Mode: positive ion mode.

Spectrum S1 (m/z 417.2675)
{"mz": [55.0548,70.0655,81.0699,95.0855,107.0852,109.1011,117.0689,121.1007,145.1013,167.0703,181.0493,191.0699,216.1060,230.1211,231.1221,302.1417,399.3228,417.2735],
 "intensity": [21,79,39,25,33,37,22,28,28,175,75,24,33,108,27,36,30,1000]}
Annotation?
Low-mass fragments fit 109.1011 C8H13+, 81.0699 C6H9+, 70.0655 C4H8N+. tR 3.9 min.

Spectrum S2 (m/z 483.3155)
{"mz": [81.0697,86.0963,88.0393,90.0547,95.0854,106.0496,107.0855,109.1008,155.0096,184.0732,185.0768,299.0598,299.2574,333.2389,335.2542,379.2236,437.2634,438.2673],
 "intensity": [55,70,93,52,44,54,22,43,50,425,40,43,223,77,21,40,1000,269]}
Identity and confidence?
Low-mass fragments fit 88.0393 C3H6NO2+, 86.0963 C5H12N+, 81.0697 C6H9+. tR 4.9 min.

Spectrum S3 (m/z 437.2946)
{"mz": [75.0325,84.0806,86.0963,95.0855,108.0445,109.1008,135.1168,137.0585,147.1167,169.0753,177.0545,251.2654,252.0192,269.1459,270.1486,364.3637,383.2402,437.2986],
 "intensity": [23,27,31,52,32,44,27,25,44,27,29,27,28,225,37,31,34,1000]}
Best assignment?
Low-mass fragments fit 147.1167 C11H15+, 109.1008 C8H13+, 95.0855 C7H11+. tR 3.9 min.

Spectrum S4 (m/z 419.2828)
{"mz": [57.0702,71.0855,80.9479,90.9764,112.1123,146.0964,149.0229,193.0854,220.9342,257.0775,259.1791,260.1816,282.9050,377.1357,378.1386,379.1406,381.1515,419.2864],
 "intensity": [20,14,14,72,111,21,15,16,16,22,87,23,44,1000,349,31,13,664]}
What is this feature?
Tentative composition C21H40NO7+. What was isolated is the M+1 isotope of that ion. tR 4.1 min.

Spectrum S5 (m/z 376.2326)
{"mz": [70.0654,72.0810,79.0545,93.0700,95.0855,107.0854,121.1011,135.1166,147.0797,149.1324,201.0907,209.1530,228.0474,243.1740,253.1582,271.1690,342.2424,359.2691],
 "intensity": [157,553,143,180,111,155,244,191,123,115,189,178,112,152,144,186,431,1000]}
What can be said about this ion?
Low-mass fragments fit 135.1166 C10H15+, 121.1011 C9H13+, 72.0810 C4H10N+. tR 3.6 min.

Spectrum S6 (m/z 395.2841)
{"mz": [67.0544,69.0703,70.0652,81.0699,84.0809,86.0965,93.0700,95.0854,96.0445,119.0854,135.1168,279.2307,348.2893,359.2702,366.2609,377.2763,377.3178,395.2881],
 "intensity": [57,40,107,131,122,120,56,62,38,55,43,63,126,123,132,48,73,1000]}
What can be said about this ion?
Low-mass fragments fit 86.0965 C5H12N+, 84.0809 C5H10N+, 81.0699 C6H9+. tR 4.2 min.

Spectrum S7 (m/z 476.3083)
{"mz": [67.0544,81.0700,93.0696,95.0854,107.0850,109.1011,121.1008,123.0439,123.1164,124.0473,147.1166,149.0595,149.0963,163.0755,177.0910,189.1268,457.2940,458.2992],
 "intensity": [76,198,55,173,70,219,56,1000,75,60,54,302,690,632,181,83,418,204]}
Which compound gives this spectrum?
Low-mass fragments fit 149.0963 C10H13O+, 109.1011 C8H13+, 81.0700 C6H9+. Ranked ion formulas (unconfirmed): C22H48NNaO6P+, score 0.31; C24H43N3NaO5+, score 0.13. tR 4.4 min.

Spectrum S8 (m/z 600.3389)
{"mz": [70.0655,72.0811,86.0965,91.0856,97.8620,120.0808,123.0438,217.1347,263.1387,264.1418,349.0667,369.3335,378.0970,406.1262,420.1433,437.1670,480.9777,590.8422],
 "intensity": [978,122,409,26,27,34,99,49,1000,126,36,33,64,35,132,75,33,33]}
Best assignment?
Tentative composition C31H46N5O7+. Estimated probability 0.66. tR 3.7 min.

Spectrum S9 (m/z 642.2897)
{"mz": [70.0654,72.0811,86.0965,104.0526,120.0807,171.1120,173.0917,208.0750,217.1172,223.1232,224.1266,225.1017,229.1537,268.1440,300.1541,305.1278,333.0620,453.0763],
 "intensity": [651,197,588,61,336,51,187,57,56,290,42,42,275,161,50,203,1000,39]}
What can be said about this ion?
Likely formula C35H39N5O7 ([M+H]+, ion C35H40N5O7+). This scan alone may not settle the call. Estimated probability 0.83. tR 3.0 min.

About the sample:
Organism: Mus musculus
MS platform: Q Exactive
This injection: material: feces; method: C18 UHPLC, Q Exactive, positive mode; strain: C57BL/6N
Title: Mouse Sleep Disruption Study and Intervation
